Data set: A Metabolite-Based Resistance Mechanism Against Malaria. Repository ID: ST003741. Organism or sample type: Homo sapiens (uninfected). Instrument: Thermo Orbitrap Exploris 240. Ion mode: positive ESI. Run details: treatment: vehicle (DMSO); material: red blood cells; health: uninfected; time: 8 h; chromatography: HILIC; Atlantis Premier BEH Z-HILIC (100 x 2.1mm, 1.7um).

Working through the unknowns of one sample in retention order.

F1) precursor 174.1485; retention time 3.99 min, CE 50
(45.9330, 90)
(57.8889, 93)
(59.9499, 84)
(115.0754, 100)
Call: The ion is C9H20NO2+. Some main peaks are unassigned, so the spectrum may be mixed.

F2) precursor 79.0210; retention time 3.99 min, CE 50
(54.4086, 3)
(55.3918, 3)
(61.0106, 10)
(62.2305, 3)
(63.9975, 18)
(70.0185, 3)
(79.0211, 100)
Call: Likely formula C2H6OS ([M+H]+, ion C2H7OS+).
Candidates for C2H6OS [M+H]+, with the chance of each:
- Dimethyl sulfoxide, C[S+](C)[O-], p=0.43
- 1-sulfanylethanol, CC(O)S, p=0.09
- 2-Mercaptoethanol, OCCS, p=0.07
- none of these, p=0.41

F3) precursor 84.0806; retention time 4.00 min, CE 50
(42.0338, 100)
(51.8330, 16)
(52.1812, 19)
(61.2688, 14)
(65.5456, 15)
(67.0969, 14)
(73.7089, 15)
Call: The ion is C5H10N+. May be an in-source fragment.

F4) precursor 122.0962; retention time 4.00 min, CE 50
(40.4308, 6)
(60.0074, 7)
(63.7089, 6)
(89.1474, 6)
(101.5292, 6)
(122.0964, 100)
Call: Ion formula probably C8H12N+. This ion alone may not settle the call.

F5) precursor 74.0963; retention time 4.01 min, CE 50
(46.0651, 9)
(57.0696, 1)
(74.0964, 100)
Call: The ion is C4H12N+. Class: Organonitrogen compounds.

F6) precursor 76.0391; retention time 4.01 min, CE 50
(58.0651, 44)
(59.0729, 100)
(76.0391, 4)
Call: Ion formula probably C2H6NO2+. Some main peaks are unassigned, so the spectrum may be mixed. The spectrum may be mixed.

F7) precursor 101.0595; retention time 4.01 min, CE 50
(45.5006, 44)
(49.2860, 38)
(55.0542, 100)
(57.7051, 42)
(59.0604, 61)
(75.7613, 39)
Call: Likely formula C5H8O2 ([M+H]+, ion C5H9O2+). Some main peaks are unassigned, so the spectrum may be mixed.

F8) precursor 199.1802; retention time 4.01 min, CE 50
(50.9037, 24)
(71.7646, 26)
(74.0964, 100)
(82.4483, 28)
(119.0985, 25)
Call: Likely formula C11H22N2O ([M+H]+, ion C11H23N2O+). Some main peaks are unassigned, so the spectrum may be mixed.

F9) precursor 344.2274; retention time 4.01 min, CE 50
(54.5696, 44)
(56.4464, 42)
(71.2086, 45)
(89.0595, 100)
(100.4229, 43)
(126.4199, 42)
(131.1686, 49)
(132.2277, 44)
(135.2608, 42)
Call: Ion formula probably C14H34NO8+. This scan alone may not settle the call. Some main peaks are unassigned, so the spectrum may be mixed.

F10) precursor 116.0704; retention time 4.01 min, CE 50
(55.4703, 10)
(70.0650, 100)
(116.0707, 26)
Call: [M+H]+ of C5H9NO2, probably Proline, O=C(O)C1CCCN1. Class: Carboxylic acids and derivatives. This scan alone may not settle the call.
Candidates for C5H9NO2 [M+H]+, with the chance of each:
- Proline, O=C(O)C1CCCN1, p=0.75
- none of these, p=0.25

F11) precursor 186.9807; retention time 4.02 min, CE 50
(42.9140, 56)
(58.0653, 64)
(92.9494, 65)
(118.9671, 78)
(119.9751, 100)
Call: Reads as inorganic or metal-containing ion. The spectrum may be mixed.

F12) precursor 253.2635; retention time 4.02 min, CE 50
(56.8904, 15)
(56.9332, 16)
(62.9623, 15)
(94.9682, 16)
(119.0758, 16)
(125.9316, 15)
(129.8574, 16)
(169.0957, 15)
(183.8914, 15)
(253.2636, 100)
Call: Ion formula probably C16H33N2+. This scan alone may not settle the call. Some main peaks are unassigned, so the spectrum may be mixed.

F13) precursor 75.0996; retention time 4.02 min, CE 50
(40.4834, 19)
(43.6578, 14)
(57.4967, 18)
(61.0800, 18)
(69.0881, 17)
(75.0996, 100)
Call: The ion is C4H12N+. The selected precursor is its M+1 isotope peak. The spectrum may be mixed.

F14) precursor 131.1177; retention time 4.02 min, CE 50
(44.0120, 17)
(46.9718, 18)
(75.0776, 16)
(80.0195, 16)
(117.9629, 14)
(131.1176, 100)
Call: Ion formula probably C6H15N2O+.

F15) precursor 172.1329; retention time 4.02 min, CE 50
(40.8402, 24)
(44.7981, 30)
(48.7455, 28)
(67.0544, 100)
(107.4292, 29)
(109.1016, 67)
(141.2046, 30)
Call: Fragments: 109.1016 C8H13+, 67.0544 C5H7+. The ion is C9H18NO2+.

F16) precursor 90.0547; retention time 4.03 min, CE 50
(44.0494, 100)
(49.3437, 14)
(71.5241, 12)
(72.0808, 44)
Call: [M+H]+ of C3H7NO2; best candidate, uncertain: Alanine, CC(N)C(=O)O. Class: Carboxylic acids and derivatives.
Candidates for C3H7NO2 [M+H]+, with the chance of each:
- Alanine, CC(N)C(=O)O, p=0.51
- Sarcosine, CNCC(=O)O, p=0.13
- none of these, p=0.36

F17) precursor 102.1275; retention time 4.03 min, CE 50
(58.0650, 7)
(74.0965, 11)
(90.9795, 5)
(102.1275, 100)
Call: Likely formula C6H15N ([M+H]+, ion C6H16N+). Class: Organonitrogen compounds.
Candidates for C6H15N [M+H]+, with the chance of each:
- Triethylamine, CCN(CC)CC, p=0.42
- hexylamine, CCCCCCN, p=0.17
- none of these, p=0.41

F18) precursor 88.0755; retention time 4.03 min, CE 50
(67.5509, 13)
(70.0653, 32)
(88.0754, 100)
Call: Likely formula C4H9NO ([M+H]+, ion C4H10NO+). This scan alone may not settle the call.
Candidates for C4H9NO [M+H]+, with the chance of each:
- 3-aminobut-3-en-2-ol, C=C(N)C(C)O, p=0.12
- 2-(1-Aziridinyl)ethanol, OCCN1CC1, p=0.05
- (1-methylaziridin-2-yl)methanol, CN1CC1CO, p=0.03
- none of these, p=0.80

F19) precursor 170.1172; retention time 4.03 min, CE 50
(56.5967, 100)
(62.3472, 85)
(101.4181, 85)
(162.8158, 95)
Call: The ion is C9H16NO2+. This scan alone may not settle the call. Some main peaks are unassigned, so the spectrum may be mixed.

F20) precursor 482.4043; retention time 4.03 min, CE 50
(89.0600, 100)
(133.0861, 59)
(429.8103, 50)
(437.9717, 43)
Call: Likely formula C25H52O7 ([M+NH4]+, ion C25H56NO7+). This scan alone may not settle the call.
Candidates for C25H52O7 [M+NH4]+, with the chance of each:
- CCCCCCCCCCCCCOCCOCCOCCOCCOCCOCCO, p=0.23
- CC(C)CCCCCCCCCCOCCOCCOCCOCCOCCOCCO, p=0.04
- none of these, p=0.73

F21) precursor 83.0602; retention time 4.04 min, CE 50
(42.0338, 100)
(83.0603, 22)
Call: The ion is C4H7N2+.

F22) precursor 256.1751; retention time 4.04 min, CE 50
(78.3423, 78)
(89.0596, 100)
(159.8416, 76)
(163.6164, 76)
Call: The ion is C10H26NO6+. This ion alone may not settle the call.

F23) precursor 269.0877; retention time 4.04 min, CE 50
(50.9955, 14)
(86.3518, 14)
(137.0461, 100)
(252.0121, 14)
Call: Likely formula C10H12N4O5 ([M+H]+, ion C10H13N4O5+).
Candidates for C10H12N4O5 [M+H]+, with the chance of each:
- Inosine, O=c1nc[nH]c2c1ncn2C1OC(CO)C(O)C1O, p=0.37
- Allopurinol riboside, OCC1OC(n2ncc3c(O)ncnc32)C(O)C1O, p=0.09
- O=c1ncn(C2OC(CO)C(O)C2O)c2nc[nH]c12, p=0.04
- none of these, p=0.50

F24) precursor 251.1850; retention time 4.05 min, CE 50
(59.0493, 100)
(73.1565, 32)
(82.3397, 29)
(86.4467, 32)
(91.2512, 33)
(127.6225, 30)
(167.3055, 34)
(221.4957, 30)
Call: The ion is C12H27O5+. This scan alone may not settle the call. Some main peaks are unassigned, so the spectrum may be mixed.

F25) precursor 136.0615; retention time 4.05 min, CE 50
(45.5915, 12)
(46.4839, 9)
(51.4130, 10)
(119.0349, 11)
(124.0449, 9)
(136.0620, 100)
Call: The ion is C5H6N5+. This scan alone may not settle the call.

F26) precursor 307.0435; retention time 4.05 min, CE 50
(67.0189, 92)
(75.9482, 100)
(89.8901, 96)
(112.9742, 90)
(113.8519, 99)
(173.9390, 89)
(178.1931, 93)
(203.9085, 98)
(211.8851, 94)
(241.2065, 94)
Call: The ion is C10H12KN4O5+. This ion alone may not settle the call. Some main peaks are unassigned, so the spectrum may be mixed.

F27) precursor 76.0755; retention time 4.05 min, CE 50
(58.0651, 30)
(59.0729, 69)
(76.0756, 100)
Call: The ion is C3H10NO+. Class: Organonitrogen compounds. May be an in-source fragment.

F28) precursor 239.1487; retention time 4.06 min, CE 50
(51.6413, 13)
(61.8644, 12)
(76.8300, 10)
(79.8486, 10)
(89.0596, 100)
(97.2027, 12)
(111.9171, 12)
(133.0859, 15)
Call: [M+H]+ of C10H22O6; best candidate, uncertain: pentaethylene glycol, OCCOCCOCCOCCOCCO.
Candidates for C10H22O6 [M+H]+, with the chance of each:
- pentaethylene glycol, OCCOCCOCCOCCOCCO, p=0.68
- none of these, p=0.32

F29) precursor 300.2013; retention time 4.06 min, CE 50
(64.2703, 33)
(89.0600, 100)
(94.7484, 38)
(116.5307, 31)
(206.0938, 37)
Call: Ion formula probably C12H30NO7+. This scan alone may not settle the call. Some main peaks are unassigned, so the spectrum may be mixed.

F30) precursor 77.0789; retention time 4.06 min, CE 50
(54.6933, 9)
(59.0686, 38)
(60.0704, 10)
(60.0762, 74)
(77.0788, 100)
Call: The ion is C3H10NO+. The selected precursor is its M+1 isotope peak.
